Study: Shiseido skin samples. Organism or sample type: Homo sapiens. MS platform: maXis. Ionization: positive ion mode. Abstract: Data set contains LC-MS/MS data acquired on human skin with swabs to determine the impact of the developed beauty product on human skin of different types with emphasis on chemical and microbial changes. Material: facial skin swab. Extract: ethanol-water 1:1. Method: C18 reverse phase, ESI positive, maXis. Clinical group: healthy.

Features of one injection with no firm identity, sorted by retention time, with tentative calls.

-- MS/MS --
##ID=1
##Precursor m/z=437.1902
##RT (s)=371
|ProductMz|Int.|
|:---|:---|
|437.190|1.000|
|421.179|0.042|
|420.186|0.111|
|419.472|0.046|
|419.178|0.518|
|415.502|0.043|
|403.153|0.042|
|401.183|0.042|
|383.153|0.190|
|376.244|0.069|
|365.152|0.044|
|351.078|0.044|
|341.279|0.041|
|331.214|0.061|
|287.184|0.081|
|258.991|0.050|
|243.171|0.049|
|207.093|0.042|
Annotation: Ranked ion formulas (unconfirmed): C25H29N2O3S+ (score 0.13, explains 63%). Mass differences fit H2O to 419.178.

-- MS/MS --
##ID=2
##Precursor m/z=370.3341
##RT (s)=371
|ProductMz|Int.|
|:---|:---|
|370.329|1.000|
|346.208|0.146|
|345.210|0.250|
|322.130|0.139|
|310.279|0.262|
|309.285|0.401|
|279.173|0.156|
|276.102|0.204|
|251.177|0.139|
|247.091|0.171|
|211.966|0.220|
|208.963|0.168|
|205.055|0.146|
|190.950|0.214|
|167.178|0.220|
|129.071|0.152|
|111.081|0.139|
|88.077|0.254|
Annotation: Low-mass fragments fit 167.178 C12H23+, 88.077 C4H10NO+.

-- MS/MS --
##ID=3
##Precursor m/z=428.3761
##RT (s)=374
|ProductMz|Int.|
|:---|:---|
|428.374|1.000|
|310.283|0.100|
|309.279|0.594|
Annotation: Tentatively CCCCCCCCC=CCCCCCCCC(=O)OCC[N+](C)(CCO)CCO or a related isomer (C25H50NO4, [M]+).
Peak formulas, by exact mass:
309.279: C20H37O2+
428.374: C25H50NO4+ precursor
Candidates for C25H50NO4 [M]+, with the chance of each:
CCCCCCCCC=CCCCCCCCC(=O)OCC[N+](C)(CCO)CCO: 59%
something else: 41%

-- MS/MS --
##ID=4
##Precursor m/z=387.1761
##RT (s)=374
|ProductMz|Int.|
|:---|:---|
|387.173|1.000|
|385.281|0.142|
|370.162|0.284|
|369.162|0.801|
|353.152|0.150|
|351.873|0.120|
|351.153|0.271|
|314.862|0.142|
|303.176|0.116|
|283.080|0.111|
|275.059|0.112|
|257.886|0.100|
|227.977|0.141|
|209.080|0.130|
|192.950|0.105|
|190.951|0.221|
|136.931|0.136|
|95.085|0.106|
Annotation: Mass differences fit 2 H2O to 351.153.

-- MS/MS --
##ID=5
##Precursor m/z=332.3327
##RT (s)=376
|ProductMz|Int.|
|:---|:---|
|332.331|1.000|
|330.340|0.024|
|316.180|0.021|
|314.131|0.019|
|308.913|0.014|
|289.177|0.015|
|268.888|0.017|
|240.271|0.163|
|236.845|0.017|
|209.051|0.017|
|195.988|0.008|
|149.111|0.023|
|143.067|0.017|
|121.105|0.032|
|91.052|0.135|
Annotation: [M]+ of C23H42N; probably Benzyl-dimethyl-tetradecylammonium, CCCCCCCCCCCCCC[N+](C)(C)Cc1ccccc1 or a near isomer.

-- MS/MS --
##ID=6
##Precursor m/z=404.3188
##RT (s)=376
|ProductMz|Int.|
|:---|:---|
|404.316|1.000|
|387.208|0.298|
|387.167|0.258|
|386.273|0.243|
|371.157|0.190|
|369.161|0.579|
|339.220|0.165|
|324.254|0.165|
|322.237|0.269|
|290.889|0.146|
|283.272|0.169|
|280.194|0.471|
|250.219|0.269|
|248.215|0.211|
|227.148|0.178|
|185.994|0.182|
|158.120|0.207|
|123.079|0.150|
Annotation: Tentative composition C25H42NO3+. This scan alone may not settle the call.

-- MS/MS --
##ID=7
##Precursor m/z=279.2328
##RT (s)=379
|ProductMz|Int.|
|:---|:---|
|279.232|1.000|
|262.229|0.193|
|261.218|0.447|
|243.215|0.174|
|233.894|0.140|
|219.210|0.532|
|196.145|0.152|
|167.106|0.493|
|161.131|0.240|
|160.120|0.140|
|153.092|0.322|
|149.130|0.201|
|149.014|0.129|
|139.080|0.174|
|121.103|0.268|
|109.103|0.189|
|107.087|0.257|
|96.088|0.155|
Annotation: Ion formula C18H31O2+; adduct and structure open.

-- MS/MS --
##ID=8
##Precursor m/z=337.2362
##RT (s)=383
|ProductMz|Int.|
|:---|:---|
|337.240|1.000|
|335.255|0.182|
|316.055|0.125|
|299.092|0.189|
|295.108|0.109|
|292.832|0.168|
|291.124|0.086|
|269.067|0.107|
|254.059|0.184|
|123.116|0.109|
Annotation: Tentative composition C20H33O4+. This scan alone may not settle the call.

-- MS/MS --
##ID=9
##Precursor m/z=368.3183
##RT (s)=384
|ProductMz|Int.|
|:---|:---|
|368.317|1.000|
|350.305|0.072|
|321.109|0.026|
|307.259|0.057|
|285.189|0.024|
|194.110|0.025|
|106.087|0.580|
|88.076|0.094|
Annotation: Probably FA 18:2 amide of diethanolamine, C22H41NO3, as [M+H]+.
Peak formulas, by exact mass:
88.076: C4H10NO+
106.087: C4H12NO2+
350.305: C22H40NO2+ (loss of H2O)
368.317: C22H42NO3+ precursor

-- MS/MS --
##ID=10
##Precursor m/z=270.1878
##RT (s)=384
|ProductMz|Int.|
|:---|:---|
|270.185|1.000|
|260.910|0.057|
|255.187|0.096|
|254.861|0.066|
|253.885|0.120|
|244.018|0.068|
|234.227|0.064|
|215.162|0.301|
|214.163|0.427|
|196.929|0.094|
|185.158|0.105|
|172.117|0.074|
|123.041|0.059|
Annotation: Tentative composition C18H24NO+. This scan alone may not settle the call.

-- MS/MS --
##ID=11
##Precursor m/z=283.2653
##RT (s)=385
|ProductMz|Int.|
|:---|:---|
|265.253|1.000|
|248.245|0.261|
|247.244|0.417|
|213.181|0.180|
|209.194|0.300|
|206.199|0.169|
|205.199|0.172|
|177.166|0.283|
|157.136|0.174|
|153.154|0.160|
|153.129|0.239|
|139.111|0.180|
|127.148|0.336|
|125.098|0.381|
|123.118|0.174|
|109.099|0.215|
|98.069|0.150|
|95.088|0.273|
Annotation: Ion formula C18H35O2+; adduct and structure open.

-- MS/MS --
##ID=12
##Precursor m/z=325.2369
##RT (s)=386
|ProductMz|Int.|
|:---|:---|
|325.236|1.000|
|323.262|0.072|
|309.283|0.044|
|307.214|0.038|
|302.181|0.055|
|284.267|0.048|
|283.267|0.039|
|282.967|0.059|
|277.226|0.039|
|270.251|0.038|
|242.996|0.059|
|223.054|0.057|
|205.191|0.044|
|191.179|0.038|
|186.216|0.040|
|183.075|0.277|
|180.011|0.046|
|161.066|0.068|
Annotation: Ion formula C17H34NaO4+; adduct and structure open. This ion alone may not settle the call.

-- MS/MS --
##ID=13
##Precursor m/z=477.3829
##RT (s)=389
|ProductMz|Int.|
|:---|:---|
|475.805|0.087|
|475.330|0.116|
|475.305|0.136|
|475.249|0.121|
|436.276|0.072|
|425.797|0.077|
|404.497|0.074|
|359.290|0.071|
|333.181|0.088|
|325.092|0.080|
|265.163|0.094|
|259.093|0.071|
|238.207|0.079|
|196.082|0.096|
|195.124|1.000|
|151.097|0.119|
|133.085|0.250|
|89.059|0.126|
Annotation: Low-mass fragments fit 89.059 C4H9O2+.

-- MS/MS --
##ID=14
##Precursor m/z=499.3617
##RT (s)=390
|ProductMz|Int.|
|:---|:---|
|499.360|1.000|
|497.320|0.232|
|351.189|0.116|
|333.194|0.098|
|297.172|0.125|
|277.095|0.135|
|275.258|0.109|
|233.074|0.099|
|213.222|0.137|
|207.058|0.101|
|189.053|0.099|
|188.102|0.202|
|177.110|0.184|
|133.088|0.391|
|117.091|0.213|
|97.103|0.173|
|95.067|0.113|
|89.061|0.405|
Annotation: Low-mass fragments fit 97.103 C7H13+, 89.061 C4H9O2+.

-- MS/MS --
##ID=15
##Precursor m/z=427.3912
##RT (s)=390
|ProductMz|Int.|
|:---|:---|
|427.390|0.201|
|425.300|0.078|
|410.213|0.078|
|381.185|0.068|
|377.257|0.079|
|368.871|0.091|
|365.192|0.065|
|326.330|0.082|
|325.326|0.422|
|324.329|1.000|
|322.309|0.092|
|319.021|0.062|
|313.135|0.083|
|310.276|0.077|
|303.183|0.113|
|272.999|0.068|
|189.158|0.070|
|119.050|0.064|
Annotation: Tentative composition C25H51N2O3+.
Peak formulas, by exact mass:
119.050: C8H7O+
189.158: C9H21N2O2+
310.276: C19H36NO2+
322.309: C21H40NO+
324.329: C21H42NO+
427.390: C25H51N2O3+ precursor
Candidates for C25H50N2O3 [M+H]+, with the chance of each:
carboxymethyl-dimethyl-[3-(octadecanoylamino)propyl]azanium, CCCCCCCCCCCCCCCCCC(=O)NCCC[N+](C)(C)CC(=O)[O-]: 38%
CC(C)CCCCCCCCCCCCCCC(=O)NCCC[N+](C)(C)CC(=O)[O-]: 4%
something else: 58%

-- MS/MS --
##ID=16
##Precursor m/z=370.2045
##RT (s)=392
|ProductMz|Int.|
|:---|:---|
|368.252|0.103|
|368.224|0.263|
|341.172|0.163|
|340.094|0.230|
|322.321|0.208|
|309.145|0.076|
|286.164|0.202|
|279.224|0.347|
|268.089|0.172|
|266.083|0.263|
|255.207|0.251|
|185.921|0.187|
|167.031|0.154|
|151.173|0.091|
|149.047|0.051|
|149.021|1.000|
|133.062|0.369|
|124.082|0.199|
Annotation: Tentative composition C22H28NO4+. This scan alone may not settle the call. Some main peaks are unassigned, so the spectrum may be mixed.

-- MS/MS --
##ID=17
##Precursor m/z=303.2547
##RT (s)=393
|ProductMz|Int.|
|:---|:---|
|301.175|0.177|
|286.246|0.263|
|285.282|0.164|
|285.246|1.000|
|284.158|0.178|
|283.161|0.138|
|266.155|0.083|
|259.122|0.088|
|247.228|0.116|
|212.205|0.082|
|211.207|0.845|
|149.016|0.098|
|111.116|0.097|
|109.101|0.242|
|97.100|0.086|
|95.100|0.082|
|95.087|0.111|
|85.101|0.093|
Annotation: Probably MG 14:0, C17H34O4, as [M+H]+. This scan alone may not settle the call.
Peak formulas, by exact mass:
85.101: C6H13+
95.087: C7H11+
97.100: C7H13+
109.101: C8H13+
111.116: C8H15+
211.207: C14H27O+ (loss of C3H8O3)
247.228: C14H31O3+ (loss of C3H4O)
285.246: C17H33O3+ (loss of H2O)

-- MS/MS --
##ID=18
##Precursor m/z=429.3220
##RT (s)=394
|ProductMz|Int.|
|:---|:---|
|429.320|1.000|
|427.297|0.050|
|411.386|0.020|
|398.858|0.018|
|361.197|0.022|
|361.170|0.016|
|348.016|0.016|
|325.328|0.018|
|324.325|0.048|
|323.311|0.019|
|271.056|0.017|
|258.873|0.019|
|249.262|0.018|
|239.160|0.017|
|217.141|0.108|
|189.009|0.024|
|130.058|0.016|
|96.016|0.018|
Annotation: Tentative composition C22H46NaO6+. This ion alone may not settle the call.

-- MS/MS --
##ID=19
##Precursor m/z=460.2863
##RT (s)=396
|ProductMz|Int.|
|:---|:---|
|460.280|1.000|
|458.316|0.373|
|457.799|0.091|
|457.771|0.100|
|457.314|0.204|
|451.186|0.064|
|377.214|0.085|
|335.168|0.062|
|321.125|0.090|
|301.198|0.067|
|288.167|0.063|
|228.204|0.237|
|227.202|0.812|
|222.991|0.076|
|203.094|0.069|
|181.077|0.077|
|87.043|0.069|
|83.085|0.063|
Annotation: Low-mass fragments fit 87.043 C4H7O2+, 83.085 C6H11+.

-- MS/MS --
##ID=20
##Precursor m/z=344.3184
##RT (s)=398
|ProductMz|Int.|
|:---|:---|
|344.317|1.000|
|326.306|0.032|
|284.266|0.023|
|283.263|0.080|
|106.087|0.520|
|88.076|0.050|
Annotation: [M+H]+ of C20H41NO3; probably N,N-bis(2-hydroxyethyl)hexadecanamide, CCCCCCCCCCCCCCCC(=O)N(CCO)CCO or a near isomer.
Peak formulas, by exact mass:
88.076: C4H10NO+
106.087: C4H12NO2+
283.263: C18H35O2+ (loss of C2H7NO)
326.306: C20H40NO2+ (loss of H2O)
344.317: C20H42NO3+ precursor
Candidates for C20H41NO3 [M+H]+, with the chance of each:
N,N-bis(2-hydroxyethyl)hexadecanamide, CCCCCCCCCCCCCCCC(=O)N(CCO)CCO: 78%
something else: 22%

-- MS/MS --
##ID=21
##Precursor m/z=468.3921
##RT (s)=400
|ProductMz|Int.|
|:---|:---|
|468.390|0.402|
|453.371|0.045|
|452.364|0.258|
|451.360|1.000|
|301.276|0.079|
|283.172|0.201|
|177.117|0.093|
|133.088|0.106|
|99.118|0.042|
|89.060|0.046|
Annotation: Tentatively Hexaethylene glycol monododecyl ether, CCCCCCCCCCCCOCCOCCOCCOCCOCCOCCO or a related isomer (C24H50O7, [M+NH4]+).
Peak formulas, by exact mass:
99.118: C7H15+
283.172: C12H27O7+
451.360: C24H51O7+ (loss of NH3)
468.390: C24H54NO7+ precursor
Candidates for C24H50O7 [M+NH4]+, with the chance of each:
Hexaethylene glycol monododecyl ether, CCCCCCCCCCCCOCCOCCOCCOCCOCCOCCO: 68%
something else: 32%

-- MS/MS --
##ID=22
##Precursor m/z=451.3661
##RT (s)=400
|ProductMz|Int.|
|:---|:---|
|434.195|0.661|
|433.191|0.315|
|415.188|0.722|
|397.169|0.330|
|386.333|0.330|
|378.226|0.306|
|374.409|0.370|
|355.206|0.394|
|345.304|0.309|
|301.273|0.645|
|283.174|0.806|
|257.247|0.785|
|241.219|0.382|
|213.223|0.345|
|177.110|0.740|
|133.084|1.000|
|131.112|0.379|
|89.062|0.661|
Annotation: Ion formula C24H51O7+; adduct and structure open. This scan alone may not settle the call. Some main peaks are unassigned, so the spectrum may be mixed.

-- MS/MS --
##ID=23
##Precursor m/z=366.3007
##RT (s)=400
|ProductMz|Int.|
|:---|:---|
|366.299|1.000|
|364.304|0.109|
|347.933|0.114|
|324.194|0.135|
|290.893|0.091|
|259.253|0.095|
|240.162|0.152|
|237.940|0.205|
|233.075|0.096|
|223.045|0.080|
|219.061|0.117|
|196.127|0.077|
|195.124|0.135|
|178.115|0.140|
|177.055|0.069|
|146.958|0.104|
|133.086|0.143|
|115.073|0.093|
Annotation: Ion formula C20H41NNaO3+; adduct and structure open. This ion alone may not settle the call.

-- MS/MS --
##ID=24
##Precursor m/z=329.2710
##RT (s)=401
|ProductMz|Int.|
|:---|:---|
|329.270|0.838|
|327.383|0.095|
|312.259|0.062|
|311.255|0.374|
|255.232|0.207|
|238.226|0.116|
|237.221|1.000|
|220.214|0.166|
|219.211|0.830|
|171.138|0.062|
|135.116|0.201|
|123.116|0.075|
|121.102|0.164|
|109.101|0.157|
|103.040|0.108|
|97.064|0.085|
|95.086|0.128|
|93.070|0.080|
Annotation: Probably MG 16:1, C19H36O4, as [M+H]+.
Peak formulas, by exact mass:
93.070: C7H9+
95.086: C7H11+
97.064: C6H9O+
103.040: C4H7O3+
109.101: C8H13+
121.102: C9H13+
123.116: C9H15+
135.116: C10H15+
171.138: C10H19O2+
219.211: C16H27+
237.221: C16H29O+ (loss of C3H8O3)
255.232: C16H31O2+ (loss of C3H6O2)
311.255: C19H35O3+ (loss of H2O)
329.270: C19H37O4+ precursor

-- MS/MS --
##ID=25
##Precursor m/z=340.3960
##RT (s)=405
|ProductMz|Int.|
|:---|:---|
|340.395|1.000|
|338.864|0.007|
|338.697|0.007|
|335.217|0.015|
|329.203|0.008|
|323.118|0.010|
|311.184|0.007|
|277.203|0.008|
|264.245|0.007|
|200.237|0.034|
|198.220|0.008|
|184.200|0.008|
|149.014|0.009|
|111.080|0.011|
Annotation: Tentative composition C23H50N+. This scan alone may not settle the call.
